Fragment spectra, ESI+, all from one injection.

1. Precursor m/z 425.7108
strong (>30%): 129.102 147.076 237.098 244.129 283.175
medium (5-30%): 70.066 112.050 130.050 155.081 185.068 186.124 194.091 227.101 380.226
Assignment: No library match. No formula scored well. Fragments with one fitting formula: 130.050 C5H8NO3+, 70.066 C4H8N+. It comes off at 134 s.

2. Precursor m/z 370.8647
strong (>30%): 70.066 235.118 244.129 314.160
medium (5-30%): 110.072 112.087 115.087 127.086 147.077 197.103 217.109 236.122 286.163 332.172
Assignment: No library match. No formula scored well. Fragments with one fitting formula: 147.077 C5H11N2O3+, 115.087 C5H11N2O+, 112.087 C5H10N3+, 110.072 C5H8N3+, 70.066 C4H8N+. It comes off at 133 s.

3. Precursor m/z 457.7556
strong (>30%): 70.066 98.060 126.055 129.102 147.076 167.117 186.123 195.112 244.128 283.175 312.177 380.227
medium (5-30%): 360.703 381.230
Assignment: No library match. No formula scored well. Fragments with one fitting formula: 70.066 C4H8N+. It comes off at 149 s.

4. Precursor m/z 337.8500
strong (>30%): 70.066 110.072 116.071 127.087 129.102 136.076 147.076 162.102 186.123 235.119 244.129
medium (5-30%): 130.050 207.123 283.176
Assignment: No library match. No formula scored well. Fragments with one fitting formula: 116.071 C5H10NO2+, 110.072 C5H8N3+, 70.066 C4H8N+. It comes off at 132 s.

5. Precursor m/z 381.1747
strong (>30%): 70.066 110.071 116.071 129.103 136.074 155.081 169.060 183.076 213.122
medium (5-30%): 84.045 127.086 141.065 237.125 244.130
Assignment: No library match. No formula scored well. Fragments with one fitting formula: 129.103 C6H13N2O+, 116.071 C5H10NO2+, 84.045 C4H6NO+, 70.066 C4H8N+. It comes off at 152 s.

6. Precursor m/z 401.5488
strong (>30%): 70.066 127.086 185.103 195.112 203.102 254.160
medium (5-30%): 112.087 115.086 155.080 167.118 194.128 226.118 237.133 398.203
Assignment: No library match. No formula scored well. Fragments with one fitting formula: 70.066 C4H8N+. It comes off at 153 s.

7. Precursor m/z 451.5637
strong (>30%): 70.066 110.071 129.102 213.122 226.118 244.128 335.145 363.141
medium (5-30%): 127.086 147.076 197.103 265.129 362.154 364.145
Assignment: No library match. No formula scored well. Fragments with one fitting formula: 70.066 C4H8N+. It comes off at 144 s.

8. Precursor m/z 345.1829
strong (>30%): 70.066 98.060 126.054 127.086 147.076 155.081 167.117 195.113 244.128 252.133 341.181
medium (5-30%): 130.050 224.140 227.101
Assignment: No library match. No formula scored well. Fragments with one fitting formula: 130.050 C5H8NO3+, 70.066 C4H8N+. It comes off at 151 s.

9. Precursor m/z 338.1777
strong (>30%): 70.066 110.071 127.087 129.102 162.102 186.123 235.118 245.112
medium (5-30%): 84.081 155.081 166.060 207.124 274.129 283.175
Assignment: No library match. No formula scored well. Fragments with one fitting formula: 110.071 C5H8N3+, 84.081 C5H10N+, 70.066 C4H8N+. It comes off at 141 s.

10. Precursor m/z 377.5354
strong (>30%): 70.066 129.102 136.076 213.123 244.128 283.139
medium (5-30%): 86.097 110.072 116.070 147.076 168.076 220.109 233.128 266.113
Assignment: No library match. No formula scored well. Fragments with one fitting formula: 110.072 C5H8N3+, 86.097 C5H12N+, 70.066 C4H8N+. It comes off at 147 s.

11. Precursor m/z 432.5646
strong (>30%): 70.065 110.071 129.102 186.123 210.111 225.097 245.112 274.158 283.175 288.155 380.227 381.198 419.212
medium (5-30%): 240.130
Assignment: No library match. No formula scored well. Fragments with one fitting formula: 110.071 C5H8N3+, 70.065 C4H8N+. It comes off at 148 s.

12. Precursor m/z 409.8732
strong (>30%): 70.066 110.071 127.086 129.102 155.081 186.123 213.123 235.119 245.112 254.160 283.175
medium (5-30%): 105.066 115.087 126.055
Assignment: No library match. No formula scored well. Fragments with one fitting formula: 115.087 C5H11N2O+, 110.071 C5H8N3+, 70.066 C4H8N+. It comes off at 150 s.

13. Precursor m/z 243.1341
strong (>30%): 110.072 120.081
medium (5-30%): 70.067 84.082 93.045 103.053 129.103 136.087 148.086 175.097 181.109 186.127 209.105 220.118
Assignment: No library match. No formula scored well. Fragments with one fitting formula: 129.103 C6H13N2O+, 120.081 C8H10N+, 110.072 C5H8N3+, 93.045 C5H5N2+, 84.082 C5H10N+. It comes off at 133 s.

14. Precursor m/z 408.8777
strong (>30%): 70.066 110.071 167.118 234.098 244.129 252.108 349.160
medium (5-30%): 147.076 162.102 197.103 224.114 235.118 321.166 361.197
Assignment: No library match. No formula scored well. Fragments with one fitting formula: 110.071 C5H8N3+, 70.066 C4H8N+. It comes off at 139 s.

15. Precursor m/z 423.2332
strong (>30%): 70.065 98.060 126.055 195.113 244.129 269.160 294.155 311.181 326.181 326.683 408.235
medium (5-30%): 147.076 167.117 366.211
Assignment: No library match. No formula scored well. Fragments with one fitting formula: 98.060 C5H8NO+, 70.065 C4H8N+. It comes off at 141 s.

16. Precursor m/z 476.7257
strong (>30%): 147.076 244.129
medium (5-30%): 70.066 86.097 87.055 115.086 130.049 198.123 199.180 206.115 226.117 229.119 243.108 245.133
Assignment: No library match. No formula scored well. Fragments with one fitting formula: 87.055 C3H7N2O+, 86.097 C5H12N+. It comes off at 144 s.

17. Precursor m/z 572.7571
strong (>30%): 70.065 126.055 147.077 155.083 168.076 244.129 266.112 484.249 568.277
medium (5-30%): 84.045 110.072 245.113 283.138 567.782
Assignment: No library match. No formula scored well. Fragments with one fitting formula: 155.083 C7H11N2O2+, 147.077 C5H11N2O3+, 110.072 C5H8N3+, 84.045 C4H6NO+, 70.065 C4H8N+. It comes off at 146 s.

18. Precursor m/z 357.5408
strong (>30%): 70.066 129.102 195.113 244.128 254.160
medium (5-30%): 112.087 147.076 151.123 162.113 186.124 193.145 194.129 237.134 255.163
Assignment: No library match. No formula scored well. Fragments with one fitting formula: 112.087 C5H10N3+, 70.066 C4H8N+. It comes off at 143 s.

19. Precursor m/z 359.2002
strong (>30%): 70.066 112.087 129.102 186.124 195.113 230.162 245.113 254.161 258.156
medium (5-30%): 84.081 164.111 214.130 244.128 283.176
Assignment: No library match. No formula scored well. Fragments with one fitting formula: 112.087 C5H10N3+, 84.081 C5H10N+, 70.066 C4H8N+. It comes off at 145 s.

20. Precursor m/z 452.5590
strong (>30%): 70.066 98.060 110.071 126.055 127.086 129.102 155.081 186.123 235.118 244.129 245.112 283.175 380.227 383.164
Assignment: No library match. No formula scored well. Fragments with one fitting formula: 70.066 C4H8N+. It comes off at 150 s.

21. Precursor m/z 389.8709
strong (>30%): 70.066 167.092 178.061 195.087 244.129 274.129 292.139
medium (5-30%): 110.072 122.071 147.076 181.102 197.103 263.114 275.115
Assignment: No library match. No formula scored well. Fragments with one fitting formula: 110.072 C5H8N3+, 70.066 C4H8N+. It comes off at 138 s.

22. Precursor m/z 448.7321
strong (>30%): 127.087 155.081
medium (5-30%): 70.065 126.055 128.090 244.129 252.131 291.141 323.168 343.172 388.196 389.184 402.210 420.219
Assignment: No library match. No formula scored well. Fragments with one fitting formula: 70.065 C4H8N+. It comes off at 135 s.

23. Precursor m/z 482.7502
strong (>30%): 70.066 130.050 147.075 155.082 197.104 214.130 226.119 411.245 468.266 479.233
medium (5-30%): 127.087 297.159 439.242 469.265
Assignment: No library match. No formula scored well. Fragments with one fitting formula: 130.050 C5H8NO3+, 70.066 C4H8N+. It comes off at 132 s.

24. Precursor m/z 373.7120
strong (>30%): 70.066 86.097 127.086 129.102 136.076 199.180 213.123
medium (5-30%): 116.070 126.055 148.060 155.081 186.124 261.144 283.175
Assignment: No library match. No formula scored well. Fragments with one fitting formula: 86.097 C5H12N+, 70.066 C4H8N+. It comes off at 147 s.

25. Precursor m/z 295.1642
strong (>30%): 86.096 [C5H12N+] 110.072 120.080 [C6H11NNa+] 136.075 [C6H11NNaO+] 165.054 [C7H10NaO3+]
medium (5-30%): 70.065 [C4H8N+] 84.045 [C4H6NO+] 119.049 [C8H7O+] 123.045 [C7H7O2+] 129.103 [C6H13N2O+] 147.044 166.060 182.080 [C7H13NNaO3+] 186.122
Assignment: Ion formula probably C13H24N2NaO4+. Another ion of the same compound would help confirm this. It comes off at 142 s.

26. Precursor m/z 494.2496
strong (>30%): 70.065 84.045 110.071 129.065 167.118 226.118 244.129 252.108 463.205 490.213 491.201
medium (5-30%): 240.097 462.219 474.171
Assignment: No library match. No formula scored well. Fragments with one fitting formula: 110.071 C5H8N3+, 84.045 C4H6NO+, 70.065 C4H8N+. It comes off at 145 s.

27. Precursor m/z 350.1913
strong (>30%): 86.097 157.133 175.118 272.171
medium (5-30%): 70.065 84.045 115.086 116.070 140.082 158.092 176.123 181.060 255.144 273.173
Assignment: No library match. No formula scored well. Fragments with one fitting formula: 86.097 C5H12N+, 84.045 C4H6NO+, 70.065 C4H8N+. It comes off at 139 s.

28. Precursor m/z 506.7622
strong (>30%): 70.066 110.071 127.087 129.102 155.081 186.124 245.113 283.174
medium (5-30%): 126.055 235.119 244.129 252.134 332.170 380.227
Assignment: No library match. No formula scored well. Fragments with one fitting formula: 110.071 C5H8N3+, 70.066 C4H8N+. It comes off at 142 s.

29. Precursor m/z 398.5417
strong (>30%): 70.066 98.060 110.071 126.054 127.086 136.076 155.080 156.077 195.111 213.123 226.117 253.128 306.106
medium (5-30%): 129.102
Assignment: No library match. No formula scored well. Fragments with one fitting formula: 70.066 C4H8N+. It comes off at 150 s.

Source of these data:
Species: Homo sapiens
Instrument: maXis
Preparation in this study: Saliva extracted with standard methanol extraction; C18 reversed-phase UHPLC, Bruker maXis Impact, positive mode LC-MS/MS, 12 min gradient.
Extract: methanol
Material: saliva
Treatment: before tooth brushing
Time: time point 1
Project: SEED - Saliva Metabolomics
